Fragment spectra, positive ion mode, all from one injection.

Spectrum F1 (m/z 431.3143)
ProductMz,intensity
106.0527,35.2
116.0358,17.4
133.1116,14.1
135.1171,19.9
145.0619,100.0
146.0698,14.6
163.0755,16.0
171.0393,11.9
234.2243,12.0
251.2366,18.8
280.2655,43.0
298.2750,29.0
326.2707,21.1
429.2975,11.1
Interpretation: Likely formula C22H42N2O6 ([M+H]+, ion C22H43N2O6+). This scan alone may not settle the call. Estimated probability 0.92. Retention 557 s.
Peaks:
  116.0358 C4H6NO3+
  135.1171 C10H15+
  145.0619 C5H9N2O3+
  163.0755 C10H11O2+
  171.0393 C6H7N2O4+
  234.2243 C16H28N+
  251.2366 C17H31O+
  280.2655 C18H34NO+
  298.2750 C18H36NO2+
  326.2707 C19H36NO3+
Possible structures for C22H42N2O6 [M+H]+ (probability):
  N-3-hydroxy-13-methyl-hexadecanoyl glycyl-serine, CC(C)CCCCCCCCCCCC(O)CC(=O)NCC(=O)NC(CO)C(=O)O: 0.27
  CCCCCCCCCCCCCCC(O)CC(=O)NCC(=O)NC(CO)C(=O)O (in silico): 0.04
  none of these: 0.69

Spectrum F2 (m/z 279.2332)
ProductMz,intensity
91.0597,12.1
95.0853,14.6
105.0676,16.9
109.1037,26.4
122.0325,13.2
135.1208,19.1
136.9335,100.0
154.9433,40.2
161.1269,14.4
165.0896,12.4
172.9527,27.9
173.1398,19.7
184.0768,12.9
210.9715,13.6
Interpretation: The ion is C18H31O2+. This scan alone may not settle the call. Some main peaks are unassigned, so the spectrum may be mixed. Retention 561 s.

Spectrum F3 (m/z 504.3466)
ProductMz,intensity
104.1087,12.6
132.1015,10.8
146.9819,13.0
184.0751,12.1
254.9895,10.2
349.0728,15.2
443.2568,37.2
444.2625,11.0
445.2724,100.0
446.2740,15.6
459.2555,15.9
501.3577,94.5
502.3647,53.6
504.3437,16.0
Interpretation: Tentative composition C26H51NO6P+. This ion alone may not settle the call. Some main peaks are unassigned, so the spectrum may be mixed. Retention 565 s.

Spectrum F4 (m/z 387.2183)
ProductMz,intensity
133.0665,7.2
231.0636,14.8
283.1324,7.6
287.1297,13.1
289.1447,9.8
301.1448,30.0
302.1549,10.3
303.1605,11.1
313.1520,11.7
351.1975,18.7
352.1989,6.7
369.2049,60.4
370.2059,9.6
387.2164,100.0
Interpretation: Tentative composition C23H31O5+. Estimated probability 0.84. Retention 566 s.
Peaks:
  133.0665 C9H9O+
  231.0636 C13H11O4+
  283.1324 C18H19O3+
  287.1297 C17H19O4+
  289.1447 C17H21O4+
  301.1448 C18H21O4+
  303.1605 C18H23O4+
  351.1975 C23H27O3+
  369.2049 C23H29O4+
  387.2164 C23H31O5+ precursor

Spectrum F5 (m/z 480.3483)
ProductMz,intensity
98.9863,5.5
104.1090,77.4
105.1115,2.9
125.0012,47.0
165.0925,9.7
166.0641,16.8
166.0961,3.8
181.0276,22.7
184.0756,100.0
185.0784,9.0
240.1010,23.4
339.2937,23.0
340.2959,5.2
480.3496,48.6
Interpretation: Likely formula C24H50NO6P ([M+H]+, ion C24H51NO6P+). Class: Glycerophospholipids. Estimated probability 0.96. Retention 569 s.
Peaks:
  98.9863 H4O4P+
  104.1090 C5H14NO+
  125.0012 C2H6O4P+
  165.0925 C10H13O2+
  339.2937 C21H39O3+
  480.3496 C24H51NO6P+ precursor

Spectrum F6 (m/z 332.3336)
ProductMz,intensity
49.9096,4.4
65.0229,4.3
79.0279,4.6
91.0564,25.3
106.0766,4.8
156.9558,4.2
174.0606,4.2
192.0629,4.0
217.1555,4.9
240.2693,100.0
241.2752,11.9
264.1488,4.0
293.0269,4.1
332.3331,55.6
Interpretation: [M]+ of C23H42N; a weak lead is Benzyl-dimethyl-tetradecylammonium, CCCCCCCCCCCCCC[N+](C)(C)Cc1ccccc1 or something close to it. Class: Benzene and substituted derivatives. Estimated probability 0.58. Retention 579 s.
Peaks:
  91.0564 C7H7+
  240.2693 C16H34N+
  332.3331 C23H42N+ precursor
Possible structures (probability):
  Benzyl-dimethyl-tetradecylammonium, CCCCCCCCCCCCCC[N+](C)(C)Cc1ccccc1 as [M]+: 0.58
  N-benzylhexadecan-1-amine, CCCCCCCCCCCCCCCCNCc1ccccc1 as [M+H]+: 0.05
  Piptamine(antibiotic), CCCCCCCCCCCCCCCN(C)Cc1ccccc1 as [M+H]+: 0.04
  none of these: 0.33

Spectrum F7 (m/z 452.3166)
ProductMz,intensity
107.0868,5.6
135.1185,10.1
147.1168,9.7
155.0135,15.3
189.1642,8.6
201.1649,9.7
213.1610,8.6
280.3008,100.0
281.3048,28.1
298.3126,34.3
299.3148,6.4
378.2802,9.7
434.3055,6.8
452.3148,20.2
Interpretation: Candidate ion formulas, none certain: C29H42NO3+ 0.83; C24H42N3O5+ 0.10. Top candidate: [M+H]+ of C29H41NO3. If C29H42NO3+: peaks explained: 434.3055 C29H40NO2+, 378.2802 C26H36NO+, 201.1649 C15H21+, 189.1642 C14H21+, 147.1168 C11H15+, 135.1185 C10H15+, 107.0868 C8H11+. Retention 582 s.

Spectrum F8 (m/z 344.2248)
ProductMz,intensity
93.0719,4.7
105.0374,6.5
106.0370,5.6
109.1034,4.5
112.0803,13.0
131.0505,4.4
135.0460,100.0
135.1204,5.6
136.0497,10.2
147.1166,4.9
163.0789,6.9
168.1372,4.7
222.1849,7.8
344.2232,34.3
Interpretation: Tentative composition C21H30NO3+. Class: Benzodioxoles. Estimated probability 0.83. Retention 591 s.
Peaks:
  93.0719 C7H9+
  109.1034 C8H13+
  131.0505 C9H7O+
  135.0460 C8H7O2+
  147.1166 C11H15+
  168.1372 C10H18NO+
  222.1849 C14H24NO+
  344.2232 C21H30NO3+ precursor

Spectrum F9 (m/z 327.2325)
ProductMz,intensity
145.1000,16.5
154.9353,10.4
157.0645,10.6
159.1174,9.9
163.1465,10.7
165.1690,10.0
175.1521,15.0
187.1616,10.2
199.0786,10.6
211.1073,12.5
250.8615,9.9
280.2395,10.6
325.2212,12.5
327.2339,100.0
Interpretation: Tentative composition C22H31O2+. This scan alone may not settle the call. Retention 591 s.

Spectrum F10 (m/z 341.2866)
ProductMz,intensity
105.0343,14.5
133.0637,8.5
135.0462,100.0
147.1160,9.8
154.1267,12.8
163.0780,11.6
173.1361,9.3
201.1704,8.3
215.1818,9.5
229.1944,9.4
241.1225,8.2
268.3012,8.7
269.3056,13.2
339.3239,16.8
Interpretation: The ion is C24H37O+. This scan alone may not settle the call. Some main peaks are unassigned, so the spectrum may be mixed. Retention 591 s.

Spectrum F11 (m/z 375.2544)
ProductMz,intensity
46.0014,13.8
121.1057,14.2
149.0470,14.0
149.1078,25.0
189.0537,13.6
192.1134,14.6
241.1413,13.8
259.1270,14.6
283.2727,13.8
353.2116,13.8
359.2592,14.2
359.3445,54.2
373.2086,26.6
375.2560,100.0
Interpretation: Tentative composition C23H35O4+. This scan alone may not settle the call. Some main peaks are unassigned, so the spectrum may be mixed. Retention 603 s.

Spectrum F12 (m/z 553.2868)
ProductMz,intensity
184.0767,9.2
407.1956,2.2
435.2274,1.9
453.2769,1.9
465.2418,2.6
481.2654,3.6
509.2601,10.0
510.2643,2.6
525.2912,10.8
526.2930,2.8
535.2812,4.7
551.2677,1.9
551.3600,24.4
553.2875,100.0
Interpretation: Mass differences fit H2O to 535.2812, CO to 525.2912. Retention 612 s.

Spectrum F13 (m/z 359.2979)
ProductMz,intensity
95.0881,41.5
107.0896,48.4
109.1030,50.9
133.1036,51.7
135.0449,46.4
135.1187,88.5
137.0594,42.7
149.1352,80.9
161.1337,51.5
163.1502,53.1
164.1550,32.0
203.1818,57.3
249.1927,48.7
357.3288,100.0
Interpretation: Tentative composition C24H39O2+. Estimated probability 0.63. Retention 614 s.
Peaks:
  109.1030 C8H13+
  133.1036 C10H13+
  135.0449 C8H7O2+
  135.1187 C10H15+
  137.0594 C8H9O2+
  161.1337 C12H17+
  163.1502 C12H19+
  203.1818 C15H23+

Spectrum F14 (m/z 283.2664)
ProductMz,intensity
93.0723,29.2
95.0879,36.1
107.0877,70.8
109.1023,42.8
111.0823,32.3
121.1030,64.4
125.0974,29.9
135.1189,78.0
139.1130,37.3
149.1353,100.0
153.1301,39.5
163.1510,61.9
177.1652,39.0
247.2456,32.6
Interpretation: The ion is C18H35O2+. This ion alone may not settle the call. Estimated probability 0.98. Retention 617 s.
Peaks:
  107.0877 C8H11+
  109.1023 C8H13+
  111.0823 C7H11O+
  121.1030 C9H13+
  125.0974 C8H13O+
  135.1189 C10H15+
  139.1130 C9H15O+
  247.2456 C18H31+

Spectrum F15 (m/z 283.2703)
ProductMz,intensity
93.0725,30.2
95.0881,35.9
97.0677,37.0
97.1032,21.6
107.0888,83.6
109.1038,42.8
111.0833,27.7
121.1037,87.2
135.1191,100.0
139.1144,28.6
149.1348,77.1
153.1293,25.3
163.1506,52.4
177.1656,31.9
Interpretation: Not annotated. Retention 619 s.

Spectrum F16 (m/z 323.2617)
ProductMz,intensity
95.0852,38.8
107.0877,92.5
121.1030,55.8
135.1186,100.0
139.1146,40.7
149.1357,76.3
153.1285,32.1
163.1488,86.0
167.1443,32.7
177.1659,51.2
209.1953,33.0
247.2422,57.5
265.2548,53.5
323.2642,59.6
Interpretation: Low-mass fragments fit 135.1186 C10H15+, 121.1030 C9H13+, 107.0877 C8H11+. Candidate ion formulas, none certain: C20H35O3+ 0.28. Retention 619 s.

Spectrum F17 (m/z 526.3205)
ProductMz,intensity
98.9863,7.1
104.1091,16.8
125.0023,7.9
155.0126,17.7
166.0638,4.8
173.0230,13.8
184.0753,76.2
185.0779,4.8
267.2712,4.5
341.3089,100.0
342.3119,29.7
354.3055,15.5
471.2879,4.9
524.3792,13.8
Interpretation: A weak lead: LPS 18:0, C24H48NO9P, [M+H]+. Estimated probability 0.57. Retention 631 s.
Peaks:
  98.9863 H4O4P+
  104.1091 C5H14NO+
  166.0638 C5H13NO3P+
  267.2712 C18H35O+
  341.3089 C21H41O3+

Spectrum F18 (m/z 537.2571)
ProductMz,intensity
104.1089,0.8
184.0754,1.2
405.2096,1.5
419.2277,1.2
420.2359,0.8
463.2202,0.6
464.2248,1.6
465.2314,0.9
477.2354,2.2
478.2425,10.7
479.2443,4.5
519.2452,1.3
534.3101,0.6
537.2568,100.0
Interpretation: Likely formula C32H32N4O4 ([M+H]+, ion C32H33N4O4+). This scan alone may not settle the call. Estimated probability 0.73. Retention 633 s.
Peaks:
  104.1089 C5H14NO+
  184.0754 C12H10NO+
  405.2096 C27H25N4+
  420.2359 C30H30NO+
  463.2202 C29H27N4O2+
  464.2248 C31H30NO3+
  465.2314 C29H29N4O2+
  477.2354 C30H29N4O2+
  519.2452 C32H31N4O3+
  537.2568 C32H33N4O4+ precursor
Possible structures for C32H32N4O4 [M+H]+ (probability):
  CCC1=C(C)C2=CC3=NC(=CC4=NC(=CC5=NC(=CC1=N2)C(C)=C5)C(C)=C4CCC(=O)O)C(CCC(=O)O)=C3C: 0.10
  CCC1=C(C)C2=NC1=CC1=NC(=CC3=NC(=CC4=NC(=C2)C(C)=C4C(=O)O)C(CCC(=O)O)=C3C)C(C)=C1CC: 0.03
  none of these: 0.87

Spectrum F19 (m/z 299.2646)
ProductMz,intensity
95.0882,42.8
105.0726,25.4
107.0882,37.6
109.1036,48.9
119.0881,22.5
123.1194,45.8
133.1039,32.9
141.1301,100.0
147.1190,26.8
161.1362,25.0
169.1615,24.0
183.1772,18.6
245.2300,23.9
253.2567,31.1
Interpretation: Unassigned. Retention 639 s.

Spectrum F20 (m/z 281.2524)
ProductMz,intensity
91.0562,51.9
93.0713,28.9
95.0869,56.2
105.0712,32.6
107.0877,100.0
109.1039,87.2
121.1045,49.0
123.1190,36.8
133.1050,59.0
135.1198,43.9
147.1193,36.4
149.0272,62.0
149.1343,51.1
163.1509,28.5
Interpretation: Low-mass fragments fit 149.1343 C11H17+, 123.1190 C9H15+, 107.0877 C8H11+. Retention 643 s.

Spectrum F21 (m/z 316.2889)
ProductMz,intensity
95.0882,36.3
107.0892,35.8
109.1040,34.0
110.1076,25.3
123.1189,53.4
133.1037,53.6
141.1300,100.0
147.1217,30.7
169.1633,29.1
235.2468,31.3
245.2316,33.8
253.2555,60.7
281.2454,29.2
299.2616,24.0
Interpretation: Tentative composition C18H38NO3+. This scan alone may not settle the call. Some main peaks are unassigned, so the spectrum may be mixed. Retention 650 s.

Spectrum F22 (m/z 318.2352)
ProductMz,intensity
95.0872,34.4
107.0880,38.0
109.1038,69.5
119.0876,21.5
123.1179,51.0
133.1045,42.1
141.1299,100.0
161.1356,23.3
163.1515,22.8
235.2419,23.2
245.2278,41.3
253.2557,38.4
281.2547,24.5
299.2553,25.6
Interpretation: Low-mass fragments fit 141.1299 C9H17O+, 123.1179 C9H15+, 95.0872 C7H11+. Retention 651 s.

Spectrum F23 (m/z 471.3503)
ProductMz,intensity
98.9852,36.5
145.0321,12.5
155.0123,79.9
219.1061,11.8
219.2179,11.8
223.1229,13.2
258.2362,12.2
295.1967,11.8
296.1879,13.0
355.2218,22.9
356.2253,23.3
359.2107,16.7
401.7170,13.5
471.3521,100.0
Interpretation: The ion is C30H47O4+. This scan alone may not settle the call. Some main peaks are unassigned, so the spectrum may be mixed. Retention 654 s.

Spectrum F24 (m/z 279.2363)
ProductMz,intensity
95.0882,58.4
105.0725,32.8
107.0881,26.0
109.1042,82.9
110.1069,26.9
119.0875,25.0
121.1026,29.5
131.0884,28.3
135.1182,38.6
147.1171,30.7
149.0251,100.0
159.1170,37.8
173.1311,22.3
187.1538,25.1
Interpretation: Low-mass fragments fit 135.1182 C10H15+, 121.1026 C9H13+. Retention 670 s.

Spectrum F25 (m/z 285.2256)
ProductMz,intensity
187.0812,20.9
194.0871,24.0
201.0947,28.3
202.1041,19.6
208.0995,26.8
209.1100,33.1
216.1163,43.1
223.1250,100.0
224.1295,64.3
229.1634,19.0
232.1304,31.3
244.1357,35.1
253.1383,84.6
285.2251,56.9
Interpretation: Mass differences fit C4H8 to 229.1634. Retention 670 s.

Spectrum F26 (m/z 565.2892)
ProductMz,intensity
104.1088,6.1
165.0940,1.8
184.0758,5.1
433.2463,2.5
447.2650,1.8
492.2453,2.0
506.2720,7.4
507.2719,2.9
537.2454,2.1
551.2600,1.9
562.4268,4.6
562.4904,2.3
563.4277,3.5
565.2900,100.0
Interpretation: Mass differences fit C5H8O4 to 433.2463. Low-mass fragments fit 104.1088 C5H14NO+. Often a marker: 104.1088 (choline); isomers are possible. Candidate ion formulas, none certain: C27H41N4O9+ 0.09. Retention 671 s.

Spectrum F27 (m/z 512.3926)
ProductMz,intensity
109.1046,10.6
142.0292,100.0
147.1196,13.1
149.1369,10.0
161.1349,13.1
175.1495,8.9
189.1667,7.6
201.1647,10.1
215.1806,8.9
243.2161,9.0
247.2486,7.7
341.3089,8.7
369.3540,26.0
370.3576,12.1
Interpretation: Likely formula C29H54NO4P ([M+H]+, ion C29H55NO4P+). Class: Steroids and steroid derivatives. Estimated probability 0.74. Retention 676 s.
Peaks:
  161.1349 C12H17+
  175.1495 C13H19+
  189.1667 C14H21+
  201.1647 C15H21+
  215.1806 C16H23+
  369.3540 C27H45+
Possible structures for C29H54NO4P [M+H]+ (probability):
  CC(C)CCCC(C)C1CCC2C3CCC4CC(OP(=O)(O)OCCN)CCC4(C)C3CCC12C (in silico): 0.16
  none of these: 0.84

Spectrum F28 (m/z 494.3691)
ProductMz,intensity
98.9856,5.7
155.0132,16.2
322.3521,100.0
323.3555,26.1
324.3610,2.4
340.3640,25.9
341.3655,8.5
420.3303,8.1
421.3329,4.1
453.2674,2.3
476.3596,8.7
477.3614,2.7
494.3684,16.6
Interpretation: Candidate ion formulas, none certain: C25H52NO8+ 0.79. Top candidate: [M+H]+ of C25H51NO8. If C25H52NO8+: fragments: 476.3596 C25H50NO7+, 420.3303 C22H46NO6+, 322.3521 C22H44N+. Retention 683 s.

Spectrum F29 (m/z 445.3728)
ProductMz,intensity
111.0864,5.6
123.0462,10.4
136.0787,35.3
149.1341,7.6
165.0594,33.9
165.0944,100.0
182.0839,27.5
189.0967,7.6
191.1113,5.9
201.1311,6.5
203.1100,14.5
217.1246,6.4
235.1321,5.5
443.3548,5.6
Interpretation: The ion is C29H49O3+. This scan alone may not settle the call. Some main peaks are unassigned, so the spectrum may be mixed. Retention 684 s.

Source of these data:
Sample origin: Homo sapiens
Mass spectrometer: maXis
Study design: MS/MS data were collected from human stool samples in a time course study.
Sample: method: maXis instrument, MS/MS; material: stool
Title: Human Stool Study from Human Stool
Keywords: Human, Time Course, Stool
Accession: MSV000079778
